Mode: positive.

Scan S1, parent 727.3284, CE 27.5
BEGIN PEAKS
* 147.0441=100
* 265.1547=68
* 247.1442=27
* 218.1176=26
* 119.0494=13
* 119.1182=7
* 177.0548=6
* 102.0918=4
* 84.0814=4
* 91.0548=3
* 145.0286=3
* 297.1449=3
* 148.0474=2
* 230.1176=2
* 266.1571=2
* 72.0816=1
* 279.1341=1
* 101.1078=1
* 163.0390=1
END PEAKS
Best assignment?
Low-mass fragments fit 119.1182 C5H15N2O+. Candidate ion formulas, none certain: C34H51N2O15+ (93% of fragment height). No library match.

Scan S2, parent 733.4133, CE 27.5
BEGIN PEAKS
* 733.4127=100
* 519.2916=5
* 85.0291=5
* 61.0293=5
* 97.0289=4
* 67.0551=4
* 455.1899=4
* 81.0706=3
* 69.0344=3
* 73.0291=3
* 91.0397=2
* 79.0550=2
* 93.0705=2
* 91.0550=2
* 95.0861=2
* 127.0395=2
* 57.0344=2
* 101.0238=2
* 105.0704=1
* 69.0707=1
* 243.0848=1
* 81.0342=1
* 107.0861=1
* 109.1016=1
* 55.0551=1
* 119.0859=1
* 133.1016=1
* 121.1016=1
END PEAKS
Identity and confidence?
C38H62NaO12+; most likely C38H62O12 as [M+Na]+. No structure assigned. (p = 0.91).
Fragment ions: 55.0551 C4H7+; 57.0344 C3H5O+; 61.0293 C2H5O2+; 67.0551 C5H7+; 69.0344 C4H5O+; 69.0707 C5H9+; 73.0291 C3H5O2+; 79.0550 C6H7+; 81.0342 C5H5O+; 81.0706 C6H9+; 85.0291 C4H5O2+; 91.0397 C3H7O3+; 91.0550 C7H7+; 93.0705 C7H9+; 95.0861 C7H11+; 97.0289 C5H5O2+; 101.0238 C4H5O3+; 105.0704 C8H9+; 107.0861 C8H11+; 109.1016 C8H13+; 119.0859 C9H11+; 121.1016 C9H13+; 127.0395 C6H7O3+; 133.1016 C10H13+; 243.0848 C9H16NaO6+; 455.1899 C20H32NaO10+; 733.4127 precursor

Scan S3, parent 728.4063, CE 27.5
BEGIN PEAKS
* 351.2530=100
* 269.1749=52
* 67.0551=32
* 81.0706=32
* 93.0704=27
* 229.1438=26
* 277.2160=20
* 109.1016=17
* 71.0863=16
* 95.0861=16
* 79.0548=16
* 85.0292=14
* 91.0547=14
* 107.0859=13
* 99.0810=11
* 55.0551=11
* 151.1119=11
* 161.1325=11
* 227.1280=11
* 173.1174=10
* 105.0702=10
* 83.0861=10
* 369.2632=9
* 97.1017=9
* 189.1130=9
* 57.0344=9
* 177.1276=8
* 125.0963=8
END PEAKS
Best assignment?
Low-mass fragments fit 173.1174 C9H17O3+, 161.1325 C12H17+, 151.1119 C10H15O+, 125.0963 C8H13O+, 109.1016 C8H13+, 107.0859 C8H11+, 105.0702 C8H9+, 99.0810 C6H11O+, 97.1017 C7H13+, 95.0861 C7H11+, 93.0704 C7H9+, 91.0547 C7H7+, 83.0861 C6H11+, 79.0548 C6H7+. No formula scored well. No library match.

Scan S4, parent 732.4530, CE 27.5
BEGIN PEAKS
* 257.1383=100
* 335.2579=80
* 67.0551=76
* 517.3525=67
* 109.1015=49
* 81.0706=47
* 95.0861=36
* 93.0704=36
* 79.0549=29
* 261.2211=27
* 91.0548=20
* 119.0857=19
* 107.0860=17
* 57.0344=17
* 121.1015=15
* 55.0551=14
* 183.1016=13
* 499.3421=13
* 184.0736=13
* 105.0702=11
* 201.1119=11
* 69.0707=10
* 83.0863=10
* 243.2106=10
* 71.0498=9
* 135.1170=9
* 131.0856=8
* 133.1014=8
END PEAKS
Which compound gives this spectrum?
Low-mass fragments fit 135.1170 C10H15+, 133.1014 C10H13+, 131.0856 C10H11+, 121.1015 C9H13+, 119.0857 C9H11+, 109.1015 C8H13+, 107.0860 C8H11+, 105.0702 C8H9+, 95.0861 C7H11+, 93.0704 C7H9+, 91.0548 C7H7+. Commonly read as 91.0548 (benzyl or tropylium), though other structures fit. No formula scored well. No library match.

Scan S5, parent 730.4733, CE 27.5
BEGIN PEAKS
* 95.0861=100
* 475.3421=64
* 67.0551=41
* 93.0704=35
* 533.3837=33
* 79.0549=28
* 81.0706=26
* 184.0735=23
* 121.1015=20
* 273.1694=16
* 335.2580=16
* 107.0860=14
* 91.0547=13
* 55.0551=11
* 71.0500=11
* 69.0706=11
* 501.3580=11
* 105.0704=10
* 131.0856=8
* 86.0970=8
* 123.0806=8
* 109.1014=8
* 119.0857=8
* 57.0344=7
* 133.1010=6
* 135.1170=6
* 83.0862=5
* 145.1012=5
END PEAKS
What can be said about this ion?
C38H68NO12+; most likely C38H64O12 as [M+NH4]+. No structure assigned. (p = 0.72).
Fragment ions: 55.0551 C4H7+; 57.0344 C3H5O+; 67.0551 C5H7+; 69.0706 C5H9+; 71.0500 C4H7O+; 79.0549 C6H7+; 81.0706 C6H9+; 83.0862 C6H11+; 91.0547 C7H7+; 93.0704 C7H9+; 95.0861 C7H11+; 105.0704 C8H9+; 107.0860 C8H11+; 109.1014 C8H13+; 119.0857 C9H11+; 121.1015 C9H13+; 123.0806 C8H11O+; 131.0856 C10H11+; 133.1010 C10H13+; 135.1170 C10H15+; 145.1012 C11H13+; 184.0735 C9H12O4+•; 273.1694 C14H25O5+; 335.2580 C21H35O3+; 475.3421 C29H47O5+; 533.3837 C32H53O6+

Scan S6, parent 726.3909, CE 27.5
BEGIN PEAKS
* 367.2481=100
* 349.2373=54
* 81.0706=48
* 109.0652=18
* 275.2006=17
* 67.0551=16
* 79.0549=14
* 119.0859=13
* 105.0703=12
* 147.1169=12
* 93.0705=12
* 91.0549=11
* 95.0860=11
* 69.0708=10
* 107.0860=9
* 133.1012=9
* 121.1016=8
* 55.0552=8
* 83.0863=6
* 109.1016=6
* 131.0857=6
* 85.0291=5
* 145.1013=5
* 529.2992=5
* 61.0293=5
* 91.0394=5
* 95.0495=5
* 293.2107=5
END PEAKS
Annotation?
Low-mass fragments fit 147.1169 C11H15+, 145.1013 C11H13+, 133.1012 C10H13+, 131.0857 C10H11+, 121.1016 C9H13+, 119.0859 C9H11+, 109.1016 C8H13+, 109.0652 C7H9O+, 107.0860 C8H11+, 105.0703 C8H9+, 95.0860 C7H11+, 93.0705 C7H9+, 91.0549 C7H7+. No formula scored well. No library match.

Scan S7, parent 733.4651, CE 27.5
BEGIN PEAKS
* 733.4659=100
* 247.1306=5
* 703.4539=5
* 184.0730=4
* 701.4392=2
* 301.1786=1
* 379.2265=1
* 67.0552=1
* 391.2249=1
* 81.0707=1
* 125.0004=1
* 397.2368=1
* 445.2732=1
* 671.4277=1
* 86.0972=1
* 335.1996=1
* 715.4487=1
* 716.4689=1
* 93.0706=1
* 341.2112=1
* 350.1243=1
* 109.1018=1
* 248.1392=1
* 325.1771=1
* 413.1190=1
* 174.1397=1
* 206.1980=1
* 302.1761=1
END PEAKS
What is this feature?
Losses from the precursor: CH2O to 703.4539, CH4O to 701.4392. Low-mass fragments fit 109.1018 C8H13+. No formula scored well. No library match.

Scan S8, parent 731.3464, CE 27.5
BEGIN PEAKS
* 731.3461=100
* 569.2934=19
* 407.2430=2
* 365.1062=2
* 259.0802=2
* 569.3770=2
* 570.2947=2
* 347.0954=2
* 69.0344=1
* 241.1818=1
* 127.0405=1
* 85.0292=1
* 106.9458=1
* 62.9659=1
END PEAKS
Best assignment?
Ion formula probably C33H56NaO16+. (p = 0.79).
Fragment ions: 69.0344 C4H5O+; 85.0292 C4H5O2+; 347.0954 C12H20NaO10+; 365.1062 C12H22NaO11+; 407.2430 C23H35O6+; 569.2934 C27H46NaO11+; 731.3461 precursor

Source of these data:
Organism listed for the study: Sagittaria trifolia
Mass spectrometer: Q Exactive
Data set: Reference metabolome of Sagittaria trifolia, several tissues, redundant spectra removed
